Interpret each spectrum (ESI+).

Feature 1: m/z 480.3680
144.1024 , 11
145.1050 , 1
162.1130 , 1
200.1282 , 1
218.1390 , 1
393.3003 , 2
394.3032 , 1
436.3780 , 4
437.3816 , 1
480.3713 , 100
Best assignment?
Tentative formulas, best first: C28H50NO5+ 0.47. Losses from the precursor: CO2 to 436.3780. Fragments with one fitting formula: 162.1130 C7H16NO3+, 144.1024 C7H14NO2+. Eluted at 5.8 min.

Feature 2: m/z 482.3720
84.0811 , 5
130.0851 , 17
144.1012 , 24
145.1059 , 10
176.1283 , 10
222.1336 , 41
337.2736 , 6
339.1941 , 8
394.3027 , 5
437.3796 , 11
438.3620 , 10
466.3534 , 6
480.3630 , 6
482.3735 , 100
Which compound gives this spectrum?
Fragments with one fitting formula: 84.0811 C5H10N+. Eluted at 5.9 min.

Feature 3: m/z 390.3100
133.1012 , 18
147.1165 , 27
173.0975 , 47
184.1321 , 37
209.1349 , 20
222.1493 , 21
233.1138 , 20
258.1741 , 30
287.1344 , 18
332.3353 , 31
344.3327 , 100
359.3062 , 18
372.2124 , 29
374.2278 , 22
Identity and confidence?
Fragments with one fitting formula: 147.1165 C11H15+, 133.1012 C10H13+. Eluted at 5.9 min.

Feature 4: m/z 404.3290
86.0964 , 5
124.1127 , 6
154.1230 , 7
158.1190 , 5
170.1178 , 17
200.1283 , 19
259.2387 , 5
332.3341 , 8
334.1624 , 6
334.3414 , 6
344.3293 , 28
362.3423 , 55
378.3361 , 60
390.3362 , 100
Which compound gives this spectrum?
Fragments with one fitting formula: 154.1230 C9H16NO+, 124.1127 C8H14N+, 86.0964 C5H12N+. Eluted at 5.9 min.

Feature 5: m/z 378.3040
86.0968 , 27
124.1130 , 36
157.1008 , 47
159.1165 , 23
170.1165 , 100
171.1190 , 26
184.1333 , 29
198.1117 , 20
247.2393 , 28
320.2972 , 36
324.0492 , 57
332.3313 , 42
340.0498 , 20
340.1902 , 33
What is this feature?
Fragments with one fitting formula: 159.1165 C12H15+, 157.1008 C12H13+, 124.1130 C8H14N+, 86.0968 C5H12N+. Eluted at 5.9 min.

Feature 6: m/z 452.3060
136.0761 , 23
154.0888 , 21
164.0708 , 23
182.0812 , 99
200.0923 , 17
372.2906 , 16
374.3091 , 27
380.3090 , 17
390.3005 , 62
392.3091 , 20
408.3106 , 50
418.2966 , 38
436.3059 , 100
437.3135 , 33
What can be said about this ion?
Fragments with one fitting formula: 136.0761 C8H10NO+. Eluted at 5.9 min.

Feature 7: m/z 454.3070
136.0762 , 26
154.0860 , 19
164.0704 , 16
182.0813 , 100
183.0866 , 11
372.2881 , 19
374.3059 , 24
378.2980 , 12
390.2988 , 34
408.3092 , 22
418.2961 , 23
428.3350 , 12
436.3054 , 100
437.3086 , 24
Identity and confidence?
Fragments with one fitting formula: 136.0762 C8H10NO+. Eluted at 5.9 min.

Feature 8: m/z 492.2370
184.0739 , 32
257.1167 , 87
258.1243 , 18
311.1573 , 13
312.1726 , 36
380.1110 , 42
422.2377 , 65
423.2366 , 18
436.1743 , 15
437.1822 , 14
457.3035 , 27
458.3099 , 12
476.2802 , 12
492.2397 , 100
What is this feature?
Losses from the precursor: C4H8 to 436.1743, C6H12O6 to 312.1726. Eluted at 6.0 min.

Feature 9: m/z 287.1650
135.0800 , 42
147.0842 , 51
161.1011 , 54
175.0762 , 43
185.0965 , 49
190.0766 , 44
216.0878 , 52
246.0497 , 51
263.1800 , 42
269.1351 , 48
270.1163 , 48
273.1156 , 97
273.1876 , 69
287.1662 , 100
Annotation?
Best ion formula, uncertain: C18H23O3+. Eluted at 6.0 min.

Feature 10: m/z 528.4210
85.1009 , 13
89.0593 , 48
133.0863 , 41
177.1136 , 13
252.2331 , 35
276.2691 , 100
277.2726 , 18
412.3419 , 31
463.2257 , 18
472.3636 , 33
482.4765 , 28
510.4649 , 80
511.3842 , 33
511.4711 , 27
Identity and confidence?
Fragments with one fitting formula: 133.0863 C6H13O3+, 89.0593 C4H9O2+, 85.1009 C6H13+. Eluted at 6.1 min.

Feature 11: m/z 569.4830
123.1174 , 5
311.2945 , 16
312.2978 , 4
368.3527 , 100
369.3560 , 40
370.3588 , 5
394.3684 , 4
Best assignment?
Tentative formulas, best first: C32H65N4O2S+ 0.09. Fragments with one fitting formula: 123.1174 C9H15+. Eluted at 6.1 min.

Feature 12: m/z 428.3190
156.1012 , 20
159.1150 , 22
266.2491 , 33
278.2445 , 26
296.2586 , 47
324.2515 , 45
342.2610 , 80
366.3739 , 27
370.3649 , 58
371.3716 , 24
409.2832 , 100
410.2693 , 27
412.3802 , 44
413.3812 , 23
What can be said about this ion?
No annotation. Eluted at 6.1 min.

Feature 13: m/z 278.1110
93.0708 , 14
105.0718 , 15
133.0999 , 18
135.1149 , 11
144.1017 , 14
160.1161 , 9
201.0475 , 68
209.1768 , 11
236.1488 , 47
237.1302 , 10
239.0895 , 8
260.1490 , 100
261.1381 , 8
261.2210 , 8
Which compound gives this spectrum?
Fragments with one fitting formula: 93.0708 C7H9+. Eluted at 6.1 min.

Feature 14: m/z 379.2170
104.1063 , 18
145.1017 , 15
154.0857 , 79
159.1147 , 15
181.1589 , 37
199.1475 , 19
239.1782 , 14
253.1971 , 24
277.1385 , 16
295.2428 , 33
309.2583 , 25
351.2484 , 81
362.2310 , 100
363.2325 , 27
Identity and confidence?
Fragments with one fitting formula: 145.1017 C11H13+. Eluted at 6.2 min.

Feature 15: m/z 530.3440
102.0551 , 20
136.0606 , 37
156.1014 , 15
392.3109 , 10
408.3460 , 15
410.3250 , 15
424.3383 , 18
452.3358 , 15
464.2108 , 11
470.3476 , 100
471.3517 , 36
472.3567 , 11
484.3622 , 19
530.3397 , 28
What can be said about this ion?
Fragments with one fitting formula: 102.0551 C4H8NO2+. Eluted at 6.2 min.

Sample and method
Organism: Lecanicillium psalliotae
Mass spectrometer: Xevo TQ MS
This injection: strain: H35; medium: brown rice
Title: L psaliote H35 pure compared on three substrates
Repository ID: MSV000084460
